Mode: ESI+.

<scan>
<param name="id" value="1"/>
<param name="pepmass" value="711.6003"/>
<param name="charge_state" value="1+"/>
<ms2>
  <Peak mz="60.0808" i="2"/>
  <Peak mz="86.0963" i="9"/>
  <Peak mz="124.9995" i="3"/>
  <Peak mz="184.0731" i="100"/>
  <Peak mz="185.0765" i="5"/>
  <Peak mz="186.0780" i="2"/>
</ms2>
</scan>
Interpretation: Candidate ion formulas, none certain: C38H84N2O7P+ (100% of fragment height). Fragments with one fitting formula: 86.0963 C5H12N+. It comes off at 685 s.

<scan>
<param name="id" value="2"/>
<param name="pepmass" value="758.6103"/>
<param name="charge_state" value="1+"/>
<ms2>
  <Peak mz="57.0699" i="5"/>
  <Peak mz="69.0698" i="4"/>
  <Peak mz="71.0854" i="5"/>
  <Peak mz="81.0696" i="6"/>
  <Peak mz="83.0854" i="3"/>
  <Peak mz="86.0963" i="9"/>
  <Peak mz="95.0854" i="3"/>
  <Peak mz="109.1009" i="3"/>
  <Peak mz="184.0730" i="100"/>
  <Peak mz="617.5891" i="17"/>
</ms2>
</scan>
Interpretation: Candidate ion formulas, none certain: C50H80NO4+ (85% of fragment height). Precursor loses C2H8NO4P to 617.5891. Fragments with one fitting formula: 86.0963 C5H12N+, 81.0696 C6H9+, 57.0699 C4H9+. It comes off at 781 s.

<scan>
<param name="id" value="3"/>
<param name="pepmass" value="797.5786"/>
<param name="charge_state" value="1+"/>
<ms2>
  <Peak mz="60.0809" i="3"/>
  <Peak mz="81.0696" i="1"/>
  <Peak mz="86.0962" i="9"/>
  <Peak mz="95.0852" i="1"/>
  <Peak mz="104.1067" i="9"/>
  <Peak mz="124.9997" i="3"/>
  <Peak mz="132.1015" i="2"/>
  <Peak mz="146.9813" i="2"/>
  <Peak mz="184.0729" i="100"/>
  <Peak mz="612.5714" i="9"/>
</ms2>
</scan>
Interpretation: Fragments with one fitting formula: 104.1067 C5H14NO+, 86.0962 C5H12N+. It comes off at 696 s.

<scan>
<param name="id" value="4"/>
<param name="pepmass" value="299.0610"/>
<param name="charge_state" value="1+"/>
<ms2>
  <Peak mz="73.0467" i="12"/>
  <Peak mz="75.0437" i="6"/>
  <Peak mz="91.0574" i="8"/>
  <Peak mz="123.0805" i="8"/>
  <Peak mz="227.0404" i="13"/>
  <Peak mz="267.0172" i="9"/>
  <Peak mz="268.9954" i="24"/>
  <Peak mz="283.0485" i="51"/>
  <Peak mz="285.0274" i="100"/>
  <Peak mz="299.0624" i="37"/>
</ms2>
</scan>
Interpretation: Fragments with one fitting formula: 75.0437 C3H7O2+. It comes off at 667 s.

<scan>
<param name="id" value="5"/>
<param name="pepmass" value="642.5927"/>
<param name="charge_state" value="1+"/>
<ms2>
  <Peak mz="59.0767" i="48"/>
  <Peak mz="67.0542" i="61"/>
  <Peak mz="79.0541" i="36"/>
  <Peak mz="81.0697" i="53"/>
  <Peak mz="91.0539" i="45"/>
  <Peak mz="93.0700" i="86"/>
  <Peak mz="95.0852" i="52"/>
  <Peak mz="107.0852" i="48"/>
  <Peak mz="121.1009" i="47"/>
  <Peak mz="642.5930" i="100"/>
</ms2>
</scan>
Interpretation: Candidate ion formulas, none certain: C41H76N3O2+ (82% of fragment height). Fragments with one fitting formula: 121.1009 C9H13+, 107.0852 C8H11+, 95.0852 C7H11+, 93.0700 C7H9+, 91.0539 C7H7+, 81.0697 C6H9+, 79.0541 C6H7+, 67.0542 C5H7+. It comes off at 674 s.

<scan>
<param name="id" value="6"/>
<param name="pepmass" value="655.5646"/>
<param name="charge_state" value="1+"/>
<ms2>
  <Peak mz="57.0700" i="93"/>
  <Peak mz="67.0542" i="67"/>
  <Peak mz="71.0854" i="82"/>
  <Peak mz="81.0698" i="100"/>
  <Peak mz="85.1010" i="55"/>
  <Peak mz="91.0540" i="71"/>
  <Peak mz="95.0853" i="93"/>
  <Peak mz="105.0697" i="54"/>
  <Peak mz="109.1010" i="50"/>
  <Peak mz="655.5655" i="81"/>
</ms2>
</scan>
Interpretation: Tentative composition C43H75O4+. It comes off at 683 s.
Peak formulas, by exact mass: 57.0700: C4H9+; 67.0542: C5H7+; 71.0854: C5H11+; 81.0698: C6H9+; 85.1010: C6H13+; 91.0540: C7H7+; 95.0853: C7H11+; 105.0697: C8H9+; 109.1010: C8H13+; 655.5655: precursor

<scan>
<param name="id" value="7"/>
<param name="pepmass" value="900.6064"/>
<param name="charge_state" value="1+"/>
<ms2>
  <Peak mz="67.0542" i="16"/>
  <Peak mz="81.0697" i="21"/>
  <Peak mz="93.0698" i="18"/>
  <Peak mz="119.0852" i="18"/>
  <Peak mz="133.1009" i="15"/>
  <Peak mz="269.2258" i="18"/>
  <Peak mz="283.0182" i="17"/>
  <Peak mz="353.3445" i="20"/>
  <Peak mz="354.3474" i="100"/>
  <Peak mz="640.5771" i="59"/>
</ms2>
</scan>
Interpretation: Fragments with one fitting formula: 133.1009 C10H13+, 119.0852 C9H11+, 93.0698 C7H9+, 81.0697 C6H9+, 67.0542 C5H7+. It comes off at 662 s.

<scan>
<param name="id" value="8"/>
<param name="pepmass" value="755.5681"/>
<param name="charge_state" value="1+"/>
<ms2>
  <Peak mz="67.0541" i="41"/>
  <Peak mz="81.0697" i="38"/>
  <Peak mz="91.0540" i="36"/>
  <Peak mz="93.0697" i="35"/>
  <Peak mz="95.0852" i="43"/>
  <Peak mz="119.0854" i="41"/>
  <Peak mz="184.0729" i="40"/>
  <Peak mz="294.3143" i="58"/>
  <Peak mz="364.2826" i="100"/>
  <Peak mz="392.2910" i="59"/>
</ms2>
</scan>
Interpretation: Candidate ion formulas, none certain: C42H80N2O7P+ (96% of fragment height). The first would be C42H79N2O7P as [M+H]+. If C42H80N2O7P+: assigned ions: 392.2910 C20H43NO4P+, 364.2826 C22H38NO3+, 294.3143 C20H40N+, 184.0729 C5H15NO4P+, 119.0854 C9H11+, 95.0852 C7H11+, 93.0697 C7H9+, 91.0540 C7H7+, 81.0697 C6H9+, 67.0541 C5H7+. It comes off at 766 s.

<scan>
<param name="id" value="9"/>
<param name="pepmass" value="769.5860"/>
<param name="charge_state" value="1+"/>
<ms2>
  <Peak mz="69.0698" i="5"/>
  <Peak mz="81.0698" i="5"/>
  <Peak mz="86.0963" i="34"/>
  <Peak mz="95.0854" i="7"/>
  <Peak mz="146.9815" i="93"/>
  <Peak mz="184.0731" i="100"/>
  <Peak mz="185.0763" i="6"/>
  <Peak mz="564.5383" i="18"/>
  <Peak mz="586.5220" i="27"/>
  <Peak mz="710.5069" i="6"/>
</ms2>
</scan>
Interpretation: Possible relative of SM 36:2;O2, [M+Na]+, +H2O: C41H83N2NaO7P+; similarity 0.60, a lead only. Fragments with one fitting formula: 95.0854 C7H11+, 86.0963 C5H12N+, 81.0698 C6H9+. It comes off at 694 s.

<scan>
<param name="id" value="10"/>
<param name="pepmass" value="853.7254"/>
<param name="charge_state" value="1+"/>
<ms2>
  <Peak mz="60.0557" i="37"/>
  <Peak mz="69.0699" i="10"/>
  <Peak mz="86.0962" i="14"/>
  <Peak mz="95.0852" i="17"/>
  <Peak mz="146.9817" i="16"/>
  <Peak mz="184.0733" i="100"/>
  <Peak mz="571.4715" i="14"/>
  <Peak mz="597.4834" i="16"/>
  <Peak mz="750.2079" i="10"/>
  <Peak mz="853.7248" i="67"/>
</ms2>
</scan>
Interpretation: Fragments with one fitting formula: 95.0852 C7H11+, 86.0962 C5H12N+, 69.0699 C5H9+. It comes off at 806 s.

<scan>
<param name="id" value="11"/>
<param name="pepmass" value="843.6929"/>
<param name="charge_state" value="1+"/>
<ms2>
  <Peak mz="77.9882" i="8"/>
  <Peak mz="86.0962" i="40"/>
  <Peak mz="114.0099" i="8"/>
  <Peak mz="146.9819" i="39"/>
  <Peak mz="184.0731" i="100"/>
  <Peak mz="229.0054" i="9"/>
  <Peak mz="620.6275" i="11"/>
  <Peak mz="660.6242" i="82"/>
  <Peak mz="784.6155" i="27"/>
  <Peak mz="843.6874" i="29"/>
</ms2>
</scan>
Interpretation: Tentative composition C46H97N2NaO7P+. This ion alone may not settle the call. Confidence 0.84. It comes off at 818 s.
Peak formulas, by exact mass: 86.0962: C5H12N+; 146.9819: C2H5NaO4P+; 660.6242: C41H83NNaO3+; 784.6155: C43H88NNaO7P+ (loss of C3H9N); 843.6874: precursor

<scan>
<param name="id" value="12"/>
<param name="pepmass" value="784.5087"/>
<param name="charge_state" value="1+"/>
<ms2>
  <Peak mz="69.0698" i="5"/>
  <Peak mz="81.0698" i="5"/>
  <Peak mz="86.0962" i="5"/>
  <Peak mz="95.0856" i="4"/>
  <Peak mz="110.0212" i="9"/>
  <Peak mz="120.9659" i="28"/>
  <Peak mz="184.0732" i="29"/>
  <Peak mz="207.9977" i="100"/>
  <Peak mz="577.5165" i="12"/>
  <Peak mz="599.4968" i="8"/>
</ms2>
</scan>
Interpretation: Tentative composition C40H76NNaO10P+. Class: Glycerophospholipids. Confidence 0.67. It comes off at 668 s.
Peak formulas, by exact mass: 69.0698: C5H9+; 81.0698: C6H9+; 86.0962: C5H12N+; 95.0856: C7H11+; 110.0212: C3H5NNaO2+; 207.9977: C3H8NNaO6P+

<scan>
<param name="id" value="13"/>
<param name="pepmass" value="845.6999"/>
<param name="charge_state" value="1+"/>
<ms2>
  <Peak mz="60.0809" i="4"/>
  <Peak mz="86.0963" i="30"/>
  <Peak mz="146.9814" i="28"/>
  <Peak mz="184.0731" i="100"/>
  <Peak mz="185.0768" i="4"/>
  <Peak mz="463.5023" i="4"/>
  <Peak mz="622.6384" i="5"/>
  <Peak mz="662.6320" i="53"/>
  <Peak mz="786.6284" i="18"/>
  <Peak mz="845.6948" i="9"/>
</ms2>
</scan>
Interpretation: Precursor loses C3H9N to 786.6284. Fragments with one fitting formula: 86.0963 C5H12N+. It comes off at 811 s.

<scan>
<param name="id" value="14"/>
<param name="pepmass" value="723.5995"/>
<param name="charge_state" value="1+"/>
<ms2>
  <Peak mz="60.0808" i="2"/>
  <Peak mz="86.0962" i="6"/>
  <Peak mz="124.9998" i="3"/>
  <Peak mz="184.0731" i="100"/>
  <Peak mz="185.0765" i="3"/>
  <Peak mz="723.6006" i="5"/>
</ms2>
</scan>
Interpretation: Fragments with one fitting formula: 86.0962 C5H12N+. It comes off at 750 s.

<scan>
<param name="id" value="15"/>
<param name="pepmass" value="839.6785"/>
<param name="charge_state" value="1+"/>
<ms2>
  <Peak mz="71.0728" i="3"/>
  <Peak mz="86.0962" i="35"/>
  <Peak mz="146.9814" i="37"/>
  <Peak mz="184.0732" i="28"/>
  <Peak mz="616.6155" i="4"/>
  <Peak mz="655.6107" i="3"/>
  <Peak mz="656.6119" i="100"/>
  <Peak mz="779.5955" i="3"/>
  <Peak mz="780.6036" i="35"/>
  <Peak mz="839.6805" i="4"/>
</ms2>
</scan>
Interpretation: Precursor loses C3H9N to 780.6036. Fragments with one fitting formula: 86.0962 C5H12N+. It comes off at 816 s.

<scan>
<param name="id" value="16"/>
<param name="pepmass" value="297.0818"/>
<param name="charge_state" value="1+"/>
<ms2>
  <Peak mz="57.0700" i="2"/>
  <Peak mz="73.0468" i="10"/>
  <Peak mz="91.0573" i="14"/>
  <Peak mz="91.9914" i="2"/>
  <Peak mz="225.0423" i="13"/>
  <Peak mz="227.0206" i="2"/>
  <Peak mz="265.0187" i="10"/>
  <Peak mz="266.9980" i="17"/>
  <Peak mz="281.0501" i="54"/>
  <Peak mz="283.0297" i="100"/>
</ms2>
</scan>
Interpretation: Reads as iron adduct ion (FeC10H25O4S+). Confidence 0.68. It comes off at 769 s.

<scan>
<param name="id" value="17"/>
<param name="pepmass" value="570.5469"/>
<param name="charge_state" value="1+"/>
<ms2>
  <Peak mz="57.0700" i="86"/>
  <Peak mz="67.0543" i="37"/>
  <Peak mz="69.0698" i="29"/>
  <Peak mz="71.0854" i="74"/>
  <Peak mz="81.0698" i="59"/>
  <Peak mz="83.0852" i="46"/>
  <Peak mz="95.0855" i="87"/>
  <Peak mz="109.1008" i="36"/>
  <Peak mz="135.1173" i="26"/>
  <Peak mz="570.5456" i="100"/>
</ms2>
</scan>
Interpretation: Candidate ion formulas, none certain: C35H72NO4+ (77% of fragment height). Fragments with one fitting formula: 109.1008 C8H13+, 95.0855 C7H11+, 83.0852 C6H11+, 81.0698 C6H9+, 71.0854 C5H11+, 69.0698 C5H9+, 67.0543 C5H7+, 57.0700 C4H9+. It comes off at 804 s.

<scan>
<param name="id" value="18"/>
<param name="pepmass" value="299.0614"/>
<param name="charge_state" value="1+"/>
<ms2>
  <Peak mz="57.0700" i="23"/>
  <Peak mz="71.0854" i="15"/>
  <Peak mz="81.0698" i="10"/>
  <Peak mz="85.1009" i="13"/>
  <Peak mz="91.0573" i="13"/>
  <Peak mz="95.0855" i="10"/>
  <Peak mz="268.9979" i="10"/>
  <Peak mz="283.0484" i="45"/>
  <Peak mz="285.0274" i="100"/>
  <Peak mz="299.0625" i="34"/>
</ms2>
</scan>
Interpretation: Fragments with one fitting formula: 95.0855 C7H11+, 85.1009 C6H13+, 81.0698 C6H9+, 71.0854 C5H11+, 57.0700 C4H9+. It comes off at 804 s.

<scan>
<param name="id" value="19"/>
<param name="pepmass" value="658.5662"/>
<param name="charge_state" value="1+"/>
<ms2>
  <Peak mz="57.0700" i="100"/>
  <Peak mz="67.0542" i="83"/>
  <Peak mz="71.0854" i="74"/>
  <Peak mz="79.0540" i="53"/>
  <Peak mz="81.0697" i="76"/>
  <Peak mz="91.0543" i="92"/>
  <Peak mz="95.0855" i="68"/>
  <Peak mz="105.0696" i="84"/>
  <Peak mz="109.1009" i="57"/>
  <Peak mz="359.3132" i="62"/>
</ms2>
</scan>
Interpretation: Fragments with one fitting formula: 109.1009 C8H13+, 105.0696 C8H9+, 95.0855 C7H11+, 91.0543 C7H7+, 81.0697 C6H9+, 79.0540 C6H7+, 71.0854 C5H11+, 67.0542 C5H7+, 57.0700 C4H9+. It comes off at 676 s.

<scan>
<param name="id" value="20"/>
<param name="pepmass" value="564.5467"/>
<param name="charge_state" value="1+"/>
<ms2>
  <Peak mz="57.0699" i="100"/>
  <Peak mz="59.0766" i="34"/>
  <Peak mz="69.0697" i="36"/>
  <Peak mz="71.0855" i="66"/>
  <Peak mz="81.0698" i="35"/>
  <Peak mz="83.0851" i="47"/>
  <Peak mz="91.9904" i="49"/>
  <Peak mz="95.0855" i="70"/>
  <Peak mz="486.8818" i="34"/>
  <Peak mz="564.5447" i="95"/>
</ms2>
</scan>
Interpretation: Fragments with one fitting formula: 95.0855 C7H11+, 83.0851 C6H11+, 81.0698 C6H9+, 71.0855 C5H11+, 69.0697 C5H9+, 57.0699 C4H9+. It comes off at 821 s.

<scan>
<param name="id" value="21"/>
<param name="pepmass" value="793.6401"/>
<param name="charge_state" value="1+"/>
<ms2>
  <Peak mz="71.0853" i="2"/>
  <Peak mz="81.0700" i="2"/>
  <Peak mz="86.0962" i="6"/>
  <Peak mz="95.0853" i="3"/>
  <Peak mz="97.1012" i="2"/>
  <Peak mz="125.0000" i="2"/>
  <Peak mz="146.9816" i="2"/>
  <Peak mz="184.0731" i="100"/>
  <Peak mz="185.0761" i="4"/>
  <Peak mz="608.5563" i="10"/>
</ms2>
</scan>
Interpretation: Ion C43H90N2O8P+, likely [M+NH4]+ of C43H86NO8P; structure open. Class: Glycerophospholipids. Confidence 0.89. The spectrum may be mixed. It comes off at 817 s.
Peak formulas, by exact mass: 86.0962: C5H12N+; 184.0731: C5H15NO4P+

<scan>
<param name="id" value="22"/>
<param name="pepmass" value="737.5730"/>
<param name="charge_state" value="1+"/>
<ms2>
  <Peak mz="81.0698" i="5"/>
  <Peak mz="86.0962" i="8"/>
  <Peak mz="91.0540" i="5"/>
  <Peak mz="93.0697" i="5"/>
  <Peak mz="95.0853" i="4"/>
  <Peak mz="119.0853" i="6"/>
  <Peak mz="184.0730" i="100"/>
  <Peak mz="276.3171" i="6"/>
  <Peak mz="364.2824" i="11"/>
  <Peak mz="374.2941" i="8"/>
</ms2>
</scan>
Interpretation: Fragments with one fitting formula: 119.0853 C9H11+, 93.0697 C7H9+, 86.0962 C5H12N+, 81.0698 C6H9+. It comes off at 730 s.

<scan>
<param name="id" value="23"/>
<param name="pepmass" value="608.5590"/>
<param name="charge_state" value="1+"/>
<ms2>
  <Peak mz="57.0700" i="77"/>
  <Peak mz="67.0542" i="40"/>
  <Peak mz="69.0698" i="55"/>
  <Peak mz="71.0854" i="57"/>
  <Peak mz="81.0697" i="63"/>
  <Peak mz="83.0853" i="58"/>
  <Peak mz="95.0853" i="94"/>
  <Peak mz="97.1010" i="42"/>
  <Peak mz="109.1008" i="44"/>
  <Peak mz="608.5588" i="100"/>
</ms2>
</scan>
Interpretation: Candidate ion formulas, none certain: C38H74NO4+ (100% of fragment height). If C38H74NO4+: fragments: 109.1008 C8H13+, 97.1010 C7H13+, 95.0853 C7H11+, 83.0853 C6H11+, 81.0697 C6H9+, 71.0854 C5H11+, 69.0698 C5H9+, 67.0542 C5H7+, 57.0700 C4H9+. It comes off at 680 s.

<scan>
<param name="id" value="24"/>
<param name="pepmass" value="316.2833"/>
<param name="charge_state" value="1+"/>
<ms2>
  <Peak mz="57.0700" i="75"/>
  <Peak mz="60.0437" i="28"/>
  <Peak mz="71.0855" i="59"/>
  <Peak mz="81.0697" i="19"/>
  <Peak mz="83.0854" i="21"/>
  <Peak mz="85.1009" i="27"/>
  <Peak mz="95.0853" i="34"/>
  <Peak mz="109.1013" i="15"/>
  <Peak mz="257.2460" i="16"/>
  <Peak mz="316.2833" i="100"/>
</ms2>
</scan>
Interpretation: Tentative composition C18H38NO3+. Confidence 0.59. It comes off at 819 s.
Peak formulas, by exact mass: 57.0700: C4H9+; 60.0437: C2H6NO+; 71.0855: C5H11+; 81.0697: C6H9+; 83.0854: C6H11+; 85.1009: C6H13+; 95.0853: C7H11+; 109.1013: C8H13+; 257.2460: C16H33O2+ (loss of C2H5NO); 316.2833: precursor

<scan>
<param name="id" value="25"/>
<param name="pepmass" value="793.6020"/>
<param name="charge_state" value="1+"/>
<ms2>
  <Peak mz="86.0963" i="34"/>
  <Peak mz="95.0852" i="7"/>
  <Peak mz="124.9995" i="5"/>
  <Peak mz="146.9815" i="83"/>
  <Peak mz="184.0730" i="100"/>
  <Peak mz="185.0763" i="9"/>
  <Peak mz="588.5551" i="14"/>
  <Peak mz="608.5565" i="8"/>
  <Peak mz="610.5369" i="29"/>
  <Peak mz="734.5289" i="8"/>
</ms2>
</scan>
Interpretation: Fragments with one fitting formula: 95.0852 C7H11+, 86.0963 C5H12N+. It comes off at 731 s.

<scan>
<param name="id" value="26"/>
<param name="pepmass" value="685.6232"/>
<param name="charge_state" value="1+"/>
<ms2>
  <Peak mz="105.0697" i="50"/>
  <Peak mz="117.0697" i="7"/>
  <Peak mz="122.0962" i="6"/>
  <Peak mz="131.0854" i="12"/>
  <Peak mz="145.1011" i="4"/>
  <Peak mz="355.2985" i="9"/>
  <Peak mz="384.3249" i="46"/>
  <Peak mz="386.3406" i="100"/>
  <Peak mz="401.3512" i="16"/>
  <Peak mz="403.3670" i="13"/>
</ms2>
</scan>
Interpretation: Tentative composition C44H81N2O3+. Confidence 0.67. It comes off at 676 s.
Peak formulas, by exact mass: 105.0697: C8H9+; 117.0697: C9H9+; 122.0962: C8H12N+; 131.0854: C10H11+; 355.2985: C25H39O+; 384.3249: C26H42NO+; 386.3406: C26H44NO+; 401.3512: C26H45N2O+; 403.3670: C26H47N2O+
Candidates for C44H80N2O3 [M+H]+, with the chance of each: 0.15 CCCCCCCCCCCCCCCCCC(=O)NCc1cccc(CNC(=O)CCCCCCCCCCC(O)CCCCCC)c1; 0.04 CCCCCCCCCCCCCCCCCC(=O)NCc1ccc(CNC(=O)CCCCCCCCCCC(O)CCCCCC)cc1 (in silico); 0.81 not listed

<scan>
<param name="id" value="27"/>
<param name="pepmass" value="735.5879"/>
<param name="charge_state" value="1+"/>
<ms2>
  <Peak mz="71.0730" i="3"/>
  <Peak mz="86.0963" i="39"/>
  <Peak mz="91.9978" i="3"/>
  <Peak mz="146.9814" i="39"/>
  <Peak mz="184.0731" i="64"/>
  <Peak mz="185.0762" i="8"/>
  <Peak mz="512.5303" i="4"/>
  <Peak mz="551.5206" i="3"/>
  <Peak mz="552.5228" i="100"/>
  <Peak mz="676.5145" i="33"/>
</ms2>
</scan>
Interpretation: Precursor loses C3H9N to 676.5145. Fragments with one fitting formula: 86.0963 C5H12N+. It comes off at 682 s.

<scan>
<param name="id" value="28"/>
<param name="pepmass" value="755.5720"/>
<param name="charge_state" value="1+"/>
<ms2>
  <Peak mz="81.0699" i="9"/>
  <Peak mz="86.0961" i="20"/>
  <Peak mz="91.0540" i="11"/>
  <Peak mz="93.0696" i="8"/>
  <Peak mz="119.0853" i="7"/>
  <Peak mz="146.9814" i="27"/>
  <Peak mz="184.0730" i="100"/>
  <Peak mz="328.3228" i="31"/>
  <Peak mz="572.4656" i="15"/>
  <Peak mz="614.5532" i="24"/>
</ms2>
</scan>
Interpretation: Precursor loses C2H8NO4P to 614.5532. Fragments with one fitting formula: 119.0853 C9H11+, 93.0696 C7H9+, 91.0540 C7H7+, 86.0961 C5H12N+, 81.0699 C6H9+. It comes off at 708 s.

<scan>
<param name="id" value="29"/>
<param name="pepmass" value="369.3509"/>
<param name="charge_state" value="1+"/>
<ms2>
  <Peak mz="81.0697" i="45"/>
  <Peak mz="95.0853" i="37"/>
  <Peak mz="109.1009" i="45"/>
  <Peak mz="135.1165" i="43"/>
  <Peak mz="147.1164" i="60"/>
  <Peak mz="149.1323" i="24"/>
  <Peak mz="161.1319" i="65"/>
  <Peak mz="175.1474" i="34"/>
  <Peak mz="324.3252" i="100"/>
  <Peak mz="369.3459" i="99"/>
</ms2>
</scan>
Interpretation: Fragments with one fitting formula: 161.1319 C12H17+, 149.1323 C11H17+, 147.1164 C11H15+, 135.1165 C10H15+, 109.1009 C8H13+, 95.0853 C7H11+, 81.0697 C6H9+. It comes off at 809 s.

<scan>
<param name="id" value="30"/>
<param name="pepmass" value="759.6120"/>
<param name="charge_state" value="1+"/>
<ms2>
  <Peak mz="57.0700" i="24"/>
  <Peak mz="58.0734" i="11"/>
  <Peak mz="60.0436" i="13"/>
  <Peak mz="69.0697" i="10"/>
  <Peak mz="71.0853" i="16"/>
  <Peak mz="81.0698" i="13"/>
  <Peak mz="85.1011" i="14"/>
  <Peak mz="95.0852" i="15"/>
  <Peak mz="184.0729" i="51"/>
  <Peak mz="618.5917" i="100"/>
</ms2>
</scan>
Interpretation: Precursor loses C2H8NO4P to 618.5917. Fragments with one fitting formula: 95.0852 C7H11+, 85.1011 C6H13+, 81.0698 C6H9+, 71.0853 C5H11+, 69.0697 C5H9+, 60.0436 C2H6NO+, 57.0700 C4H9+. It comes off at 773 s.

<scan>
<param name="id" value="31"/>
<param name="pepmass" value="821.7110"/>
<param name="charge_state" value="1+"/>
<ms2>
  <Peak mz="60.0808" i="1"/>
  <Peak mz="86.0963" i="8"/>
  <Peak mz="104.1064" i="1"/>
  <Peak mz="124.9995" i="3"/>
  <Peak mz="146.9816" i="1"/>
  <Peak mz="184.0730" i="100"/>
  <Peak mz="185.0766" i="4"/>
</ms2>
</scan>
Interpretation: Tentative composition C46H98N2O7P+. Confidence 0.86. It comes off at 817 s.
Peak formulas, by exact mass: 86.0963: C5H12N+; 184.0730: C5H15NO4P+

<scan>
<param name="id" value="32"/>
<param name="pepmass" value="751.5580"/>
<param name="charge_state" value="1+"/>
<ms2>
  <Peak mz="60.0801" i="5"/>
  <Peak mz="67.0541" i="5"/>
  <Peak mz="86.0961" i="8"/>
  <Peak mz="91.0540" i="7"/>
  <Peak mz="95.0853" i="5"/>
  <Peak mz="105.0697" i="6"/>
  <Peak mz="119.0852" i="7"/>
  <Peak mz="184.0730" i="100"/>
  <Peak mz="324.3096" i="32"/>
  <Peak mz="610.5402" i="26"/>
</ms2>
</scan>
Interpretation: Precursor loses C2H8NO4P to 610.5402. Fragments with one fitting formula: 119.0852 C9H11+, 105.0697 C8H9+, 95.0853 C7H11+, 91.0540 C7H7+, 86.0961 C5H12N+, 67.0541 C5H7+, 60.0801 C3H10N+. It comes off at 706 s.

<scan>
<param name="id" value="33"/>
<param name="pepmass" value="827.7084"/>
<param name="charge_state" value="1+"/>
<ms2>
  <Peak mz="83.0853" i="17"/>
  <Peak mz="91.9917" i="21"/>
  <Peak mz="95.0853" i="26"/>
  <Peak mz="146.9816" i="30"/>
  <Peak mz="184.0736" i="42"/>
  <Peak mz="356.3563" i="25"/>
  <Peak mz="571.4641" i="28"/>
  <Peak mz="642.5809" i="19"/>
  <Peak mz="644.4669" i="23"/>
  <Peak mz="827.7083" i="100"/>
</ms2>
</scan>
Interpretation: Fragments with one fitting formula: 95.0853 C7H11+, 83.0853 C6H11+. It comes off at 677 s.

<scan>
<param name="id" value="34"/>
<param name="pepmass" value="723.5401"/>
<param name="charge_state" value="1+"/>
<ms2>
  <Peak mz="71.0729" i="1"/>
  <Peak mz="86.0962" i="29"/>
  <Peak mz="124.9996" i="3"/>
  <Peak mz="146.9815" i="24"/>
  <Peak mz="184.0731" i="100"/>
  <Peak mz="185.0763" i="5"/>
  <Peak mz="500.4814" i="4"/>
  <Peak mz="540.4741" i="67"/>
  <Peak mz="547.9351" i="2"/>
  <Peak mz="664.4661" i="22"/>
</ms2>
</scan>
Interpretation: Tentative composition C39H77N2NaO6P+. Confidence 0.75. It comes off at 659 s.
Peak formulas, by exact mass: 86.0962: C5H12N+; 146.9815: C2H5NaO4P+; 664.4661: C36H68NNaO6P+ (loss of C3H9N)

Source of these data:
Source: Homo sapiens
Acquired on: Thermo Q Exactive Orbitrap
Time: 24 hours
Method: reversed phase C18, positive mode
Genotype: wild type
Strain: A549
Material: lung cancer cells
Sample: sample source: A549 cell line
Title: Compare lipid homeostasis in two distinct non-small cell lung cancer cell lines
